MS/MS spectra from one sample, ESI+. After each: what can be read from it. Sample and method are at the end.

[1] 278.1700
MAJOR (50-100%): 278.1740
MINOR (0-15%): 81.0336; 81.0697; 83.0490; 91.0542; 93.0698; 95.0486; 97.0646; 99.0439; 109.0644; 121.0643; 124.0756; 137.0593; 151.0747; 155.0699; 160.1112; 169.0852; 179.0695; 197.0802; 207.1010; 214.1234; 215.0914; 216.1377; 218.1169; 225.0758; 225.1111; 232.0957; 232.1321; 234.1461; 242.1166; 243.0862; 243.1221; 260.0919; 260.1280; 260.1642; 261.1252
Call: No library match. No confident formula. Fragments with one fitting formula: 99.0439 C5H7O2+, 97.0646 C6H9O+, 93.0698 C7H9+, 91.0542 C7H7+, 83.0490 C5H7O+, 81.0697 C6H9+. Possible markers: 91.0542 (benzyl or tropylium). RT 2.5 min.

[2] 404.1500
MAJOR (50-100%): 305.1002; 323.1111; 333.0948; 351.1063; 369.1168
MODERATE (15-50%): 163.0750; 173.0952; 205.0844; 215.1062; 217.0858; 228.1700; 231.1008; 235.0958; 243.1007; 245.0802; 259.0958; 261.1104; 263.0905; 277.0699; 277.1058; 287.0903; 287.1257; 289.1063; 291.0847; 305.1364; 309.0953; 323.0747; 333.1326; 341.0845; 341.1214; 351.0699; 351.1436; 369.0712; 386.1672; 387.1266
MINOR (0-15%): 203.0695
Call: Reads as metal adduct ion. Estimated probability 0.74. RT 2.6 min.

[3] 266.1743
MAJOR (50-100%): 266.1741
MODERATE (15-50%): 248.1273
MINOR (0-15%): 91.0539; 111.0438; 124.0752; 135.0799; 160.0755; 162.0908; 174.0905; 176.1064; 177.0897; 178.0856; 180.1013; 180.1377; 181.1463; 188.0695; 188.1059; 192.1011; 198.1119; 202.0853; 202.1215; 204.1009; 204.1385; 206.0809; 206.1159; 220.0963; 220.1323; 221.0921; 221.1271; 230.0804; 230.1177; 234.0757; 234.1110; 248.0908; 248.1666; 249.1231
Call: Composition C15H24NO3+; not identified further. This scan alone may not settle the call. RT 2.6 min.

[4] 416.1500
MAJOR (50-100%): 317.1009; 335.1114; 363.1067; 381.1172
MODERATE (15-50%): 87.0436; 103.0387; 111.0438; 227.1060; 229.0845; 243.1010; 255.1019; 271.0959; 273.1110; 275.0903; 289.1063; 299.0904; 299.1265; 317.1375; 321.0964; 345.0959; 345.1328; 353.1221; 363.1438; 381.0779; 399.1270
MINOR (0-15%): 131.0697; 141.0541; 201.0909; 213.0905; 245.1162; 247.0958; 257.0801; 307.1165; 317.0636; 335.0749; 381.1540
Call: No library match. No confident formula. Fragments with one fitting formula: 141.0541 C7H9O3+, 131.0697 C6H11O3+, 111.0438 C6H7O2+, 103.0387 C4H7O3+, 87.0436 C4H7O2+. RT 2.6 min.

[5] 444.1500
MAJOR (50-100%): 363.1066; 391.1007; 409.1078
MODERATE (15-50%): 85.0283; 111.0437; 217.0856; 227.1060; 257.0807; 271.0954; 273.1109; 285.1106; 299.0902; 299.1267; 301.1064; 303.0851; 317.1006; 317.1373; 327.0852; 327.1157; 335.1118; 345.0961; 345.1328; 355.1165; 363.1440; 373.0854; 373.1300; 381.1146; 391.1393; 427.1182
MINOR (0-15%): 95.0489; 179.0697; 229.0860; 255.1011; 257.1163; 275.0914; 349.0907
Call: Composition C19H26NO11+; not identified further. Estimated probability 1.00. RT 2.6 min.
Peak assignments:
- 85.0283 C4H5O2+
- 95.0489 C6H7O+
- 111.0437 C6H7O2+
- 179.0697 C10H11O3+
- 217.0856 C13H13O3+
- 227.1060 C15H15O2+
- 229.0860 C14H13O3+
- 255.1011 C16H15O3+
- 257.1163 C16H17O3+
- 271.0954 C16H15O4+
- 273.1109 C16H17O4+
- 275.0914 C15H15O5+
- 285.1106 C17H17O4+
- 299.0902 C17H15O5+
- 299.1267 C18H19O4+
- 301.1064 C17H17O5+
- 303.0851 C16H15O6+
- 317.1006 C17H17O6+
- 317.1373 C18H21O5+
- 327.0852 C18H15O6+
- 335.1118 C17H19O7+
- 345.0961 C18H17O7+
- 349.0907 C17H17O8+
- 363.1066 C18H19O8+
- 391.1007 C19H19O9+

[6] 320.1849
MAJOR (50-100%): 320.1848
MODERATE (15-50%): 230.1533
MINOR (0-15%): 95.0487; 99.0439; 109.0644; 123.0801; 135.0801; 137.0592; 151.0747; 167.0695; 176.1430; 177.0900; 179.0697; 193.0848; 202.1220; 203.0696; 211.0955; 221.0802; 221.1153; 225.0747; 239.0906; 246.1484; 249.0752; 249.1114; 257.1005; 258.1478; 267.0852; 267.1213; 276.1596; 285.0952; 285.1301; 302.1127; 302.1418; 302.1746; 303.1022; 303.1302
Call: Tentative composition C18H26NO4+. Estimated probability 0.76. RT 2.6 min.
Peak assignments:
- 95.0487 C6H7O+
- 99.0439 C5H7O2+
- 109.0644 C7H9O+
- 123.0801 C8H11O+
- 135.0801 C9H11O+
- 137.0592 C8H9O2+
- 151.0747 C9H11O2+
- 167.0695 C9H11O3+
- 176.1430 C12H18N+
- 177.0900 C11H13O2+
- 179.0697 C10H11O3+
- 193.0848 C11H13O3+
- 202.1220 C13H16NO+
- 203.0696 C12H11O3+
- 211.0955 C11H15O4+
- 221.0802 C12H13O4+
- 230.1533 C15H20NO+
- 246.1484 C15H20NO2+
- 249.1114 C14H17O4+
- 258.1478 C16H20NO2+
- 276.1596 C16H22NO3+
- 302.1746 C18H24NO3+
- 320.1848 C18H26NO4+ precursor

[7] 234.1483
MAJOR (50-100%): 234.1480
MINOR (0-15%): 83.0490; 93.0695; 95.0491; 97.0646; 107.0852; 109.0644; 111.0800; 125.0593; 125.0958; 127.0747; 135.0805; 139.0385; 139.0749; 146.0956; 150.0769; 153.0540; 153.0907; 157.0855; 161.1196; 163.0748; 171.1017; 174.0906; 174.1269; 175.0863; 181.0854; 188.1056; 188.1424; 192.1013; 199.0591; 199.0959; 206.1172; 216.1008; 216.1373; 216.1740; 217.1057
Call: Tentative composition C14H20NO2+. Estimated probability 0.89. RT 2.7 min.
Peak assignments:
- 83.0490 C5H7O+
- 93.0695 C7H9+
- 95.0491 C6H7O+
- 97.0646 C6H9O+
- 107.0852 C8H11+
- 109.0644 C7H9O+
- 111.0800 C7H11O+
- 125.0593 C7H9O2+
- 125.0958 C8H13O+
- 127.0747 C7H11O2+
- 135.0805 C9H11O+
- 139.0749 C8H11O2+
- 146.0956 C10H12N+
- 153.0907 C9H13O2+
- 161.1196 C11H15N+•
- 163.0748 C10H11O2+
- 174.0906 C11H12NO+
- 174.1269 C12H16N+
- 188.1056 C12H14NO+
- 188.1424 C13H18N+
- 192.1013 C11H14NO2+
- 206.1172 C12H16NO2+
- 216.1373 C14H18NO+
- 234.1480 C14H20NO2+ precursor

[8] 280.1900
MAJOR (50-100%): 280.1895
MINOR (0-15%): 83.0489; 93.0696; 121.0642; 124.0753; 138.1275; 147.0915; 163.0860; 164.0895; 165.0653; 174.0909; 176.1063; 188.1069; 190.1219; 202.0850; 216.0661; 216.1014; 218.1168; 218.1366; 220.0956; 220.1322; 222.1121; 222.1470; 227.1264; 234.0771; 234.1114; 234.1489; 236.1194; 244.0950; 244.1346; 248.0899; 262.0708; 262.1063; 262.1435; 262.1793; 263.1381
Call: Tentative composition C16H26NO3+. This spectrum alone may not be enough to confirm it. RT 2.7 min.

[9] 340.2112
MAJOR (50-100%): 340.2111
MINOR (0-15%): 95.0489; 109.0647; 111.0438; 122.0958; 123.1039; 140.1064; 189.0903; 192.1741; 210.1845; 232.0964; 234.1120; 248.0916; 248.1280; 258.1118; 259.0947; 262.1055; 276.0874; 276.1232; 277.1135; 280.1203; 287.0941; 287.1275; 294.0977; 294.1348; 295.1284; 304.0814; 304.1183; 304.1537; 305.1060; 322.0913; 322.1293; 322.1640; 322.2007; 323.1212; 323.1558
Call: Tentative composition C18H30NO5+. RT 2.7 min.

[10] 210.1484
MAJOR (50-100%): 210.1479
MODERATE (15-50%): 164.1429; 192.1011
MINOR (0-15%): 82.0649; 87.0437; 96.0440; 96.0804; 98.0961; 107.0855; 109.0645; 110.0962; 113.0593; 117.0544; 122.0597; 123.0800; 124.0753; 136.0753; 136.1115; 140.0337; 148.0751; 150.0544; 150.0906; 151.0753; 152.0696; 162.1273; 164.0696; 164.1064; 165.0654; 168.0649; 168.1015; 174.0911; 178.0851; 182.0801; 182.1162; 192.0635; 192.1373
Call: Likely formula C12H19NO2 ([M+H]+, ion C12H20NO2+). RT 2.7 min.

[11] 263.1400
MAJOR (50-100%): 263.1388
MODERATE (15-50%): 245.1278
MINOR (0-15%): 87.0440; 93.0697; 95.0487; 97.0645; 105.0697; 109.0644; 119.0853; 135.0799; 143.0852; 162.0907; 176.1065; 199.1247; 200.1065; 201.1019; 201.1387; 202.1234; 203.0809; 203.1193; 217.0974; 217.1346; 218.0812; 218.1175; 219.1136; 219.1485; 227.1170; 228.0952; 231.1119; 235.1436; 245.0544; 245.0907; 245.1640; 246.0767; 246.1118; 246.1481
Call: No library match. No confident formula. Neutral losses: CH2O2 to 217.1346. Fragments with one fitting formula: 95.0487 C6H7O+. RT 2.7 min.

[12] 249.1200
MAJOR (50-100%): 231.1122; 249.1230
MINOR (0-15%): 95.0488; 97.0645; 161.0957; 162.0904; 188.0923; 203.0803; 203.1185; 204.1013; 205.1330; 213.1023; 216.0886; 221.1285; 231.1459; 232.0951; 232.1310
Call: Likely formula C13H16N2O3 ([M+H]+, ion C13H17N2O3+). Estimated probability 0.74. RT 2.7 min.
Peak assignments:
- 231.1122 C13H15N2O2+
- 249.1230 C13H17N2O3+ precursor

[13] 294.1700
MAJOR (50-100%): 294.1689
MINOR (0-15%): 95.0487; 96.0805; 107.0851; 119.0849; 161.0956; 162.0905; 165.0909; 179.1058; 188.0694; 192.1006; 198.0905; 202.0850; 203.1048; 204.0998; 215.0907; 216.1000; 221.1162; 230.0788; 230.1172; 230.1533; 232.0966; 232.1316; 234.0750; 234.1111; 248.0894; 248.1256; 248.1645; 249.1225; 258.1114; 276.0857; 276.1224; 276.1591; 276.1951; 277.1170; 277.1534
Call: Composition C16H24NO4+; not identified further. Estimated probability 0.99. RT 2.7 min.
Peak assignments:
- 95.0487 C6H7O+
- 96.0805 C6H10N+
- 107.0851 C8H11+
- 119.0849 C9H11+
- 161.0956 C11H13O+
- 162.0905 C10H12NO+
- 165.0909 C10H13O2+
- 179.1058 C11H15O2+
- 192.1006 C11H14NO2+
- 198.0905 C13H12NO+
- 221.1162 C13H17O3+
- 230.1172 C14H16NO2+
- 230.1533 C15H20NO+
- 232.0966 C13H14NO3+
- 232.1316 C14H18NO2+
- 234.1111 C13H16NO3+
- 248.1645 C15H22NO2+
- 276.1591 C16H22NO3+
- 294.1689 C16H24NO4+ precursor

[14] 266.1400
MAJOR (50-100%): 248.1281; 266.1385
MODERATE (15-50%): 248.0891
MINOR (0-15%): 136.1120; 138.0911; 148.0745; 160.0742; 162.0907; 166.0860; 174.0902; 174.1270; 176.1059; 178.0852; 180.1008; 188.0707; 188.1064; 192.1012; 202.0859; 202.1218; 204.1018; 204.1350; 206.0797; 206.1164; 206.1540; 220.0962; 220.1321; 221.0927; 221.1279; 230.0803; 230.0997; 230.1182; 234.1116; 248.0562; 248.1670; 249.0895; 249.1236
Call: Likely calcium adduct ion: CaC11H25NO2Na+. Estimated probability 0.70. RT 2.7 min.

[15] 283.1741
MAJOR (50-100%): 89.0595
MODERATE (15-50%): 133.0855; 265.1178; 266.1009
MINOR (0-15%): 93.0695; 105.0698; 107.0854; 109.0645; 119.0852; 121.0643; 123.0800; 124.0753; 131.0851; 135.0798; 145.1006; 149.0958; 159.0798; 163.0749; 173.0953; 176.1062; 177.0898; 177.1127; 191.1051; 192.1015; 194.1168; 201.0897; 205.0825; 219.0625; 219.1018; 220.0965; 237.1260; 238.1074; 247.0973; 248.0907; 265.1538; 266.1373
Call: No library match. No confident formula. Fragments with one fitting formula: 149.0958 C10H13O+, 119.0852 C9H11+, 109.0645 C7H9O+, 107.0854 C8H11+, 93.0695 C7H9+, 89.0595 C4H9O2+. Possible markers: 89.0595 (polyethylene glycol unit). RT 2.8 min.
